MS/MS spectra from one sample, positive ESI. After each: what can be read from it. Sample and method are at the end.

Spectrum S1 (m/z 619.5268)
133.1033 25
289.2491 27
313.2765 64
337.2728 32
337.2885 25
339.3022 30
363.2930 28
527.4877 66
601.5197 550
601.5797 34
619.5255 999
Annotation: Ion formula probably C39H71O5+. This ion alone may not settle the call. RT = 7.8 min.
Peak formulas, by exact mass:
m/z 337.2728 C21H37O3+
m/z 337.2885 C25H37+
m/z 339.3022 C25H39+
m/z 601.5197 C39H69O4+ (H2O lost)
m/z 619.5255 C39H71O5+ (precursor)

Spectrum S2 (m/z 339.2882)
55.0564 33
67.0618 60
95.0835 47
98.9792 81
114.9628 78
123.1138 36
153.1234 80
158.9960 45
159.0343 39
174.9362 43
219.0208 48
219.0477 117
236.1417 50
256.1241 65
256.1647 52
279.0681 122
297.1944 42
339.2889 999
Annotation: Ion formula probably C21H39O3+. Possibly formed in the source. RT = 7.8 min

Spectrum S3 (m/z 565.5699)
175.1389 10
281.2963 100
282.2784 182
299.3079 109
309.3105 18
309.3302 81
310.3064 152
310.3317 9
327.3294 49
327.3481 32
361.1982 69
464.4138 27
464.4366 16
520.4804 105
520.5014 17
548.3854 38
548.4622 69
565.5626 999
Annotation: Ion formula probably C36H73N2O2+. A better scan would help confirm this. RT = 7.8 min

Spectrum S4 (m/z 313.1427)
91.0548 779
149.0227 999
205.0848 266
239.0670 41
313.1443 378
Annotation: [M+H]+ of C19H20O4; probably Benzyl butyl phthalate, CCCCOC(=O)c1ccccc1C(=O)OCc1ccccc1 or a near isomer. Likely class: Benzene and substituted derivatives. RT = 7.9 min.
Chance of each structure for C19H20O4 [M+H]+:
Benzyl butyl phthalate, CCCCOC(=O)c1ccccc1C(=O)OCc1ccccc1 0.45
other 0.55
Peak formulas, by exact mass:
m/z 91.0548 C7H7+
m/z 149.0227 C8H5O3+
m/z 205.0848 C12H13O3+
m/z 313.1443 C19H21O4+ (precursor)

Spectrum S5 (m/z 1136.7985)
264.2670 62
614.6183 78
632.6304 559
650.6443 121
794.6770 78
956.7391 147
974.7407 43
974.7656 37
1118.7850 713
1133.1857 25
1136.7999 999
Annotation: Ion C60H114NO18+, likely [M+H]+ of C60H113NO18; structure open. Likely class: Sphingolipids. RT = 8.0 min.
Chance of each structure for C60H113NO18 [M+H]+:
CCCCCCCCCCCCCC=CC(O)C(COC1OC(COC2OC(CO)C(OC3OC(CO)C(O)C(O)C3O)C(O)C2O)C(O)C(O)C1O)NC(=O)CCCCCCCCCCCCCCCCCCCCCCC 0.23
CCCCCCCCCCCCCC=CC(O)C(COC1OC(CO)C(O)C(OC2OC(CO)C(O)C(O)C2O)C1OC1OC(CO)C(O)C(O)C1O)NC(=O)CCCCCCCCCCCCCCCCCCCCCCC 0.12
CCCCCCCCCCCCCC=CC(O)C(COC1OC(CO)C(OC2OC(CO)C(OC3OC(CO)C(O)C(O)C3O)C(O)C2O)C(O)C1O)NC(=O)CCCCCCCCCCCCCCCCCCCCCCC 0.12
iGb3Cer d18:1/24:0, CCCCCCCCCCCCCC=CC(O)C(COC1OC(CO)C(OC2OC(CO)C(O)C(OC3OC(CO)C(O)C(O)C3O)C2O)C(O)C1O)NC(=O)CCCCCCCCCCCCCCCCCCCCCCC 0.05
other 0.48
Peak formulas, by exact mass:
m/z 264.2670 C18H34N+
m/z 632.6304 C42H82NO2+
m/z 650.6443 C42H84NO3+
m/z 956.7391 C54H102NO12+
m/z 974.7656 C58H104NO10+
m/z 1118.7850 C60H112NO17+ (H2O lost)
m/z 1136.7999 C60H114NO18+ (precursor)

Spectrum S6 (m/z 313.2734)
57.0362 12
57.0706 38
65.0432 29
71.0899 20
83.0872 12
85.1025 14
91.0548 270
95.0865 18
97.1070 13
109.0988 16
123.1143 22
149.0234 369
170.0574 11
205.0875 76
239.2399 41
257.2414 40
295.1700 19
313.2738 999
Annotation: By mass alone: 91.0548 C7H7+, 57.0706 C4H9+. Commonly read as 91.0548 (benzyl or tropylium), though other structures fit. RT = 8.0 min

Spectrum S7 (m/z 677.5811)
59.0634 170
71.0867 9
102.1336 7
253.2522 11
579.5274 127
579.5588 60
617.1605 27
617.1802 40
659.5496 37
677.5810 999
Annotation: Ion formula probably C41H77N2O5+. This ion alone may not settle the call. RT = 7.8 min

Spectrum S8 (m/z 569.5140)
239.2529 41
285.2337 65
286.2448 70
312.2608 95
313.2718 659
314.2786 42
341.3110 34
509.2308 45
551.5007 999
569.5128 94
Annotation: Ion formula probably C35H69O5+. RT = 7.9 min.
Peak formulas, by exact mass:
m/z 313.2718 C19H37O3+
m/z 551.5007 C35H67O4+ (H2O lost)
m/z 569.5128 C35H69O5+ (precursor)

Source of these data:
Species: Homo sapiens
Material: plasma
Data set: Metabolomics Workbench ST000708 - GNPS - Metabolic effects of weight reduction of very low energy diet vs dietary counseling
